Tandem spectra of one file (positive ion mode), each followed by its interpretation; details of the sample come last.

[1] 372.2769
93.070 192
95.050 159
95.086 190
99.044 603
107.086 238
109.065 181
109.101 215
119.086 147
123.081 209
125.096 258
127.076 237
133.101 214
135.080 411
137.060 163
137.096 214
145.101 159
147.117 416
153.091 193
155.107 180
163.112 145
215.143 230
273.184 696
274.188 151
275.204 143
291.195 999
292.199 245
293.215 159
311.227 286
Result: Small ions: 163.112 C11H15O+, 155.107 C9H15O2+, 147.117 C11H15+, 145.101 C11H13+, 137.096 C9H13O+, 135.080 C9H11O+, 133.101 C10H13+, 127.076 C7H11O2+, 125.096 C8H13O+, 123.081 C8H11O+, 119.086 C9H11+, 109.101 C8H13+, 109.065 C7H9O+, 107.086 C8H11+, 99.044 C5H7O2+, 95.086 C7H11+, 95.050 C6H7O+, 93.070 C7H9+. Formula: undetermined. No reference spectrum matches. tR 3.2 min.

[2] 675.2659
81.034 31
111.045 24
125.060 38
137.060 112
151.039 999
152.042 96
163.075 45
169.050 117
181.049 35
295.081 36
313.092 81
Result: Tentatively COc1cc(CC(CO)C(CO)Cc2ccc(OC3OC(COC(=O)c4ccc(O)c(OC)c4)C(O)C(O)C3O)c(OC)c2)ccc1O or a related isomer (C34H42O14, [M+H]+). Class: Lignan glycosides. tR 3.2 min.
Peak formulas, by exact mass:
  137.060: C8H9O2+
  151.039: C8H7O3+
  163.075: C10H11O2+
  169.050: C8H9O4+
  313.092: C14H17O8+
Chance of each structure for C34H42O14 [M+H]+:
  COc1cc(CC(CO)C(CO)Cc2ccc(OC3OC(COC(=O)c4ccc(O)c(OC)c4)C(O)C(O)C3O)c(OC)c2)ccc1O: 0.41
  none of these: 0.59

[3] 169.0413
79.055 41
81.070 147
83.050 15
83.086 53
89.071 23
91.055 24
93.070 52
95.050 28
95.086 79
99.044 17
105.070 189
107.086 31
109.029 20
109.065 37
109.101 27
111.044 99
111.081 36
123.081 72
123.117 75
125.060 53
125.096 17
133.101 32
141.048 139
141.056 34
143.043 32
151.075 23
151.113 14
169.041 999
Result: Ion formula C9H10ClO+; adduct and structure open. This scan alone may not settle the call. tR 3.3 min.

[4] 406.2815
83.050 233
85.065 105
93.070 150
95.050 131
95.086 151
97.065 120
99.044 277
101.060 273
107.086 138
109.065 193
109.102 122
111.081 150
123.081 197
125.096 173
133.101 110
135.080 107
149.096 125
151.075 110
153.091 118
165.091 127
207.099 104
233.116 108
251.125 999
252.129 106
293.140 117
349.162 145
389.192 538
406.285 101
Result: Small ions: 149.096 C10H13O+, 135.080 C9H11O+, 133.101 C10H13+, 125.096 C8H13O+, 123.081 C8H11O+, 111.081 C7H11O+, 109.102 C8H13+, 109.065 C7H9O+, 107.086 C8H11+, 101.060 C5H9O2+, 99.044 C5H7O2+, 97.065 C6H9O+, 95.086 C7H11+, 95.050 C6H7O+, 93.070 C7H9+, 85.065 C5H9O+, 83.050 C5H7O+. Formula: undetermined. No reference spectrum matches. tR 3.3 min.

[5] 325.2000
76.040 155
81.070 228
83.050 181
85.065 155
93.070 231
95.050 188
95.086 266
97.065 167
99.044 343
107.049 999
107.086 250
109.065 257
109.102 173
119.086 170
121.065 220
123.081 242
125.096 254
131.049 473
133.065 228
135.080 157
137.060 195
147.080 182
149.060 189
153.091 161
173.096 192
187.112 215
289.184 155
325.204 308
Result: Likely formula C18H28O5 ([M+H]+, ion C18H29O5+). tR 3.3 min.
Peak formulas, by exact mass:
  81.070: C6H9+
  83.050: C5H7O+
  85.065: C5H9O+
  93.070: C7H9+
  95.050: C6H7O+
  95.086: C7H11+
  97.065: C6H9O+
  99.044: C5H7O2+
  107.049: C7H7O+
  107.086: C8H11+
  109.065: C7H9O+
  109.102: C8H13+
  119.086: C9H11+
  121.065: C8H9O+
  123.081: C8H11O+
  125.096: C8H13O+
  131.049: C9H7O+
  133.065: C9H9O+
  135.080: C9H11O+
  137.060: C8H9O2+
  147.080: C10H11O+
  149.060: C9H9O2+
  153.091: C9H13O2+
  173.096: C12H13O+
  325.204: precursor
Chance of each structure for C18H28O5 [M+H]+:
  Hymeglusin, CC(=CC(=O)O)C=C(C)CC(C)CCCCC1OC(=O)C1CO: 0.09
  CC12CC3OCCCC3OC1CC1OC3CCCOC3CC1O2: 0.05
  none of these: 0.86

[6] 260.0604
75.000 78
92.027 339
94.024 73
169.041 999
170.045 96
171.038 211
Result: Ranked ion formulas (unconfirmed): C12H16Cl2NO+ 0.31. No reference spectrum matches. tR 3.3 min.

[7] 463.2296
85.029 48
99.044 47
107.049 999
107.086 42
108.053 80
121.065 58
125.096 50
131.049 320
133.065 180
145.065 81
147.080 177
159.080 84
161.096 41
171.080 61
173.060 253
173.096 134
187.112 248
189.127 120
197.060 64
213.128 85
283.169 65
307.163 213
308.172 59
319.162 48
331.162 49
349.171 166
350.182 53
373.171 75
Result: Tentatively OCC1OC(OC(CCCCc2ccc(O)cc2)CCc2ccc(O)cc2)C(O)C(O)C1O or a related isomer (C25H34O8, [M+H]+). tR 3.3 min.
Peak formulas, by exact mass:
  85.029: C4H5O2+
  99.044: C5H7O2+
  107.049: C7H7O+
  107.086: C8H11+
  121.065: C8H9O+
  125.096: C8H13O+
  131.049: C9H7O+
  133.065: C9H9O+
  145.065: C10H9O+
  147.080: C10H11O+
  159.080: C11H11O+
  161.096: C11H13O+
  171.080: C12H11O+
  173.060: C11H9O2+
  173.096: C12H13O+
  187.112: C13H15O+
  189.127: C13H17O+
  197.060: C13H9O2+
  213.128: C15H17O+
  283.169: C19H23O2+

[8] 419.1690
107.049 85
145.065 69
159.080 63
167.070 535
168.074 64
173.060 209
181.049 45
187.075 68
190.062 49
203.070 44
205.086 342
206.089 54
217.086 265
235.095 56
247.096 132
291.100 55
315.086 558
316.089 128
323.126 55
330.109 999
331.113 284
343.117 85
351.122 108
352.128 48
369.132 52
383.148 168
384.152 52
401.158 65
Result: Likely syringaresinol, COc1cc(C2OCC3C(c4cc(OC)c(O)c(OC)c4)OCC23)cc(OC)c1O or a close isomer (C22H26O8, [M+H]+). tR 3.3 min.
Peak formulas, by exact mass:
  107.049: C7H7O+
  145.065: C10H9O+
  159.080: C11H11O+
  167.070: C9H11O3+
  173.060: C11H9O2+
  181.049: C9H9O4+
  187.075: C12H11O2+
  203.070: C12H11O3+
  205.086: C12H13O3+
  217.086: C13H13O3+
  247.096: C14H15O4+
  291.100: C19H15O3+
  315.086: C17H15O6+
  330.109: C18H18O6+•
  343.117: C19H19O6+ loss of C3H8O2
  351.122: C21H19O5+ loss of CH8O3
  369.132: C21H21O6+ loss of CH6O2
  383.148: C22H23O6+ loss of 2 H2O
  401.158: C22H25O7+ loss of H2O
Chance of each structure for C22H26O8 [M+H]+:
  syringaresinol, COc1cc(C2OCC3C(c4cc(OC)c(O)c(OC)c4)OCC23)cc(OC)c1O: 0.33
  none of these: 0.67

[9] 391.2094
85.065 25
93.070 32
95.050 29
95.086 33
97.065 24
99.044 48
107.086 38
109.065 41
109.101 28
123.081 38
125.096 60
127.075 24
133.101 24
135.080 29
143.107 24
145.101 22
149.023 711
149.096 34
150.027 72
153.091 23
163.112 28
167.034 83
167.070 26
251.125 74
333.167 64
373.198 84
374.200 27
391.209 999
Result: Likely formula C20H32O6 ([M+Na]+, ion C20H32NaO6+). tR 3.3 min.
Peak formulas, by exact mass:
  93.070: C7H9+
  95.050: C6H7O+
  95.086: C7H11+
  99.044: C5H7O2+
  107.086: C8H11+
  109.065: C7H9O+
  123.081: C8H11O+
  125.096: C8H13O+
  135.080: C9H11O+
  149.023: C8H5O3+
  149.096: C10H13O+
  167.034: C8H7O4+
  251.125: C12H20NaO4+
  333.167: C17H26NaO5+ loss of C3H6O
  373.198: C20H30NaO5+ loss of H2O
  391.209: precursor

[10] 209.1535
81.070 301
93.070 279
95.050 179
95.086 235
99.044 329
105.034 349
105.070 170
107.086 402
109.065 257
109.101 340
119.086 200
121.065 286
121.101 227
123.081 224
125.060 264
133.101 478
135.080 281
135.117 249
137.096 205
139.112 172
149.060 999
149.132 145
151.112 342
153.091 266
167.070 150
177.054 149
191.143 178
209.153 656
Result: Ion formula C13H21O2+; adduct and structure open. tR 3.3 min.
Peak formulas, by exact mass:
  81.070: C6H9+
  93.070: C7H9+
  95.050: C6H7O+
  95.086: C7H11+
  99.044: C5H7O2+
  105.034: C7H5O+
  105.070: C8H9+
  107.086: C8H11+
  109.065: C7H9O+
  109.101: C8H13+
  119.086: C9H11+ loss of C4H10O2
  121.065: C8H9O+ loss of C5H12O
  121.101: C9H13+ loss of C4H8O2
  123.081: C8H11O+ loss of C5H10O
  125.060: C7H9O2+ loss of C6H12
  133.101: C10H13+ loss of C3H8O2
  135.080: C9H11O+ loss of C4H10O
  135.117: C10H15+ loss of C3H6O2
  137.096: C9H13O+ loss of C4H8O
  139.112: C9H15O+ loss of C4H6O
  149.132: C11H17+ loss of C2H4O2
  151.112: C10H15O+ loss of C3H6O
  153.091: C9H13O2+ loss of C4H8
  191.143: C13H19O+ loss of H2O
  209.153: precursor

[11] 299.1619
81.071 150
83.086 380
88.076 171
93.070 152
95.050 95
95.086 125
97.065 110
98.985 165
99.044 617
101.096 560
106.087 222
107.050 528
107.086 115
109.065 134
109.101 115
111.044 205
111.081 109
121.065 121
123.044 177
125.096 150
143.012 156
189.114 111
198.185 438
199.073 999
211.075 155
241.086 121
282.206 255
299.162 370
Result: [M+H]+ of C12H27O6P; best candidate, uncertain: Bis(2-butoxyethyl) hydrogen phosphate, CCCCOCCOP(=O)(O)OCCOCCCC. tR 3.3 min.
Peak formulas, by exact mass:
  81.071: C6H9+
  83.086: C6H11+
  93.070: C7H9+
  95.050: C6H7O+
  95.086: C7H11+
  97.065: C6H9O+
  98.985: H4O4P+
  99.044: C5H7O2+
  101.096: C6H13O+
  107.050: C7H7O+
  107.086: C8H11+
  109.065: C7H9O+
  109.101: C8H13+
  111.044: C6H7O2+
  111.081: C7H11O+
  121.065: C8H9O+
  123.044: C7H7O2+
  125.096: C8H13O+
  199.073: C6H16O5P+
  299.162: precursor
Chance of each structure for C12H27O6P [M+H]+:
  Bis(2-butoxyethyl) hydrogen phosphate, CCCCOCCOP(=O)(O)OCCOCCCC: 0.58
  none of these: 0.42

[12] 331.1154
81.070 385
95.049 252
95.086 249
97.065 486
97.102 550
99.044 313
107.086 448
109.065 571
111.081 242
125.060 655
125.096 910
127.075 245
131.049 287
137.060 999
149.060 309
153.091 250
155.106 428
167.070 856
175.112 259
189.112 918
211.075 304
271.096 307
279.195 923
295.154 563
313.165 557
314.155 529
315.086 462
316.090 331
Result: Neutral losses: C2H4O2 to 271.096. Small ions: 127.075 C7H11O2+, 125.096 C8H13O+, 125.060 C7H9O2+, 111.081 C7H11O+, 109.065 C7H9O+, 107.086 C8H11+, 99.044 C5H7O2+, 97.102 C7H13+, 97.065 C6H9O+, 95.086 C7H11+, 95.049 C6H7O+, 81.070 C6H9+. Formula: undetermined. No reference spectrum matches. tR 3.3 min.

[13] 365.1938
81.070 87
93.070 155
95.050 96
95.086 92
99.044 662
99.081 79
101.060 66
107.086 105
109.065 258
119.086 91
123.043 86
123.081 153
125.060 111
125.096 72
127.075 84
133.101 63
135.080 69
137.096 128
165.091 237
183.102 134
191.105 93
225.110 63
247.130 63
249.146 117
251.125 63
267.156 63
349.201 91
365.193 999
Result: Ion formula probably C18H30NaO6+. This ion alone may not settle the call. tR 3.3 min.
Peak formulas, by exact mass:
  81.070: C6H9+
  93.070: C7H9+
  95.050: C6H7O+
  95.086: C7H11+
  99.044: C5H7O2+
  99.081: C6H11O+
  101.060: C5H9O2+
  107.086: C8H11+
  109.065: C7H9O+
  119.086: C9H11+
  123.043: C7H7O2+
  123.081: C8H11O+
  125.060: C7H9O2+
  125.096: C8H13O+
  127.075: C7H11O2+
  133.101: C10H13+
  135.080: C9H11O+
  137.096: C9H13O+
  165.091: C10H13O2+
  183.102: C10H15O3+
  191.105: C10H16NaO2+
  225.110: C10H18NaO4+
  247.130: C13H20NaO3+
  249.146: C13H22NaO3+
  251.125: C12H20NaO4+
  267.156: C13H24NaO4+ loss of C5H6O2
  365.193: precursor

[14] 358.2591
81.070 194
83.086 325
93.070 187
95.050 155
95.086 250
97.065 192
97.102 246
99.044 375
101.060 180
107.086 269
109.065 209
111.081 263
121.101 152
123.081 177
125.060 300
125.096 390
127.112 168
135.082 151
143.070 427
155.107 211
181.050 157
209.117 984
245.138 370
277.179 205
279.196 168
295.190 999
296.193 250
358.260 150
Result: Ion formula probably C19H36NO5+. This scan alone may not settle the call. tR 3.4 min.
Peak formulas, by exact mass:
  81.070: C6H9+
  83.086: C6H11+
  93.070: C7H9+
  95.050: C6H7O+
  95.086: C7H11+
  97.065: C6H9O+
  97.102: C7H13+
  99.044: C5H7O2+
  101.060: C5H9O2+
  107.086: C8H11+
  109.065: C7H9O+
  111.081: C7H11O+
  121.101: C9H13+
  123.081: C8H11O+
  125.060: C7H9O2+
  125.096: C8H13O+
  127.112: C8H15O+
  143.070: C7H11O3+
  155.107: C9H15O2+
  181.050: C9H9O4+
  245.138: C12H21O5+
  277.179: C17H25O3+ loss of C2H11NO2
  279.196: C17H27O3+ loss of C2H9NO2
  295.190: C17H27O4+ loss of C2H9NO
  358.260: precursor

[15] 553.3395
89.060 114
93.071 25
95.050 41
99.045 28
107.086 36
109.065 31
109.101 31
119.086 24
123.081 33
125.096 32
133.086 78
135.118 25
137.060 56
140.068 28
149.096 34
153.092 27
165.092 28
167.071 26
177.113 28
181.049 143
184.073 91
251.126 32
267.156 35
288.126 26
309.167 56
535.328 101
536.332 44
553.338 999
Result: Neutral losses: H2O to 535.328. Small ions: 167.071 C9H11O3+, 165.092 C10H13O2+, 153.092 C9H13O2+, 133.086 C6H13O3+, 125.096 C8H13O+, 123.081 C8H11O+, 109.101 C8H13+, 109.065 C7H9O+, 107.086 C8H11+, 99.045 C5H7O2+, 95.050 C6H7O+, 89.060 C4H9O2+. Possible markers: 133.086 (polyethylene glycol unit), 89.060 (polyethylene glycol unit). Formula: undetermined. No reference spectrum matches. tR 3.4 min.

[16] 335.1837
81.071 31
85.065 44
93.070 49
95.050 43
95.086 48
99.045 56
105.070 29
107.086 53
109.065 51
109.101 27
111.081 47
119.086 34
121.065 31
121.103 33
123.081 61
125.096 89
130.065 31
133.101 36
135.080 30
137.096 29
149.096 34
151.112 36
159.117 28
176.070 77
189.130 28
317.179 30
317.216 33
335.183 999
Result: Likely formula C17H28O5 ([M+Na]+, ion C17H28NaO5+). This scan alone may not settle the call. tR 3.4 min.
Peak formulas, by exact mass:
  81.071: C6H9+
  85.065: C5H9O+
  93.070: C7H9+
  95.050: C6H7O+
  95.086: C7H11+
  99.045: C5H7O2+
  105.070: C8H9+
  107.086: C8H11+
  109.065: C7H9O+
  109.101: C8H13+
  111.081: C7H11O+
  119.086: C9H11+
  121.065: C8H9O+
  123.081: C8H11O+
  125.096: C8H13O+
  133.101: C10H13+
  135.080: C9H11O+
  137.096: C9H13O+
  149.096: C10H13O+
  151.112: C10H15O+
  159.117: C12H15+
  335.183: precursor

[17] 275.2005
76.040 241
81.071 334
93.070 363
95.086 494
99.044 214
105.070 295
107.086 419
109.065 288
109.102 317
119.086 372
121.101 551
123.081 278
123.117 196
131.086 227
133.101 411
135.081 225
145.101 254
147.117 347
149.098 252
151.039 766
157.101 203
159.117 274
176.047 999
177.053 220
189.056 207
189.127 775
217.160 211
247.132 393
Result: Ion formula C18H27O2+; adduct and structure open. tR 3.4 min.
Peak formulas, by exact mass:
  81.071: C6H9+
  93.070: C7H9+
  95.086: C7H11+
  99.044: C5H7O2+
  105.070: C8H9+
  107.086: C8H11+
  109.065: C7H9O+
  109.102: C8H13+
  119.086: C9H11+
  121.101: C9H13+
  123.081: C8H11O+
  123.117: C9H15+
  131.086: C10H11+
  133.101: C10H13+
  135.081: C9H11O+
  145.101: C11H13+
  147.117: C11H15+
  157.101: C12H13+
  159.117: C12H15+
  189.127: C13H17O+ loss of C5H10O
  217.160: C15H21O+ loss of C3H6O

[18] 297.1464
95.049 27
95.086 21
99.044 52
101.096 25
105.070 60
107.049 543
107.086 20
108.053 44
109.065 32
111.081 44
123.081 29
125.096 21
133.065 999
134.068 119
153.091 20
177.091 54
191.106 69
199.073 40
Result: Ranked ion formulas (unconfirmed): C12H26O6P+ 0.84; C17H22NaO3+ 0.13. If right, neutral C12H25O6P, [M+H]+. Under C12H26O6P+: main product ions: 199.073 C6H16O5P+, 191.106 C12H15O2+, 177.091 C11H13O2+, 133.065 C9H9O+, 111.081 C7H11O+, 107.049 C7H7O+, 105.070 C8H9+, 99.044 C5H7O2+. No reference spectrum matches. tR 3.4 min.

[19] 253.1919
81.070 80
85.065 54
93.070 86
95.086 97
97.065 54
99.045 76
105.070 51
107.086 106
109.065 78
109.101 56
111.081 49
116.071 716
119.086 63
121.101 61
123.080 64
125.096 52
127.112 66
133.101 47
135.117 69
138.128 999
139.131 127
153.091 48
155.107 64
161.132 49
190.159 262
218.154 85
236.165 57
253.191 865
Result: Ion formula probably C14H25N2O2+. tR 3.4 min.
Peak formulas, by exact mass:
  81.070: C6H9+
  85.065: C5H9O+
  93.070: C7H9+
  95.086: C7H11+
  97.065: C6H9O+
  99.045: C5H7O2+
  105.070: C8H9+
  107.086: C8H11+
  109.065: C7H9O+
  109.101: C8H13+
  111.081: C7H11O+
  116.071: C5H10NO2+
  119.086: C9H11+
  121.101: C9H13+
  123.080: C8H11O+
  125.096: C8H13O+
  127.112: C8H15O+
  133.101: C10H13+
  135.117: C10H15+
  138.128: C9H16N+
  153.091: C9H13O2+
  155.107: C9H15O2+ loss of C5H10N2
  161.132: C12H17+ loss of C2H8N2O2
  190.159: C13H20N+ loss of CH5NO2
  218.154: C14H20NO+ loss of H2O + NH3
  236.165: C14H22NO2+ loss of NH3
  253.191: precursor

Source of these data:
Listed for the study as a whole: Homo sapiens, environmental samples
Acquired on: Orbitrap (Q-Exactive)
Preparation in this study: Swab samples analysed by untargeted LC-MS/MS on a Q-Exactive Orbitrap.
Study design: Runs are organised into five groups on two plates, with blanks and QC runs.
Material: swab
Repository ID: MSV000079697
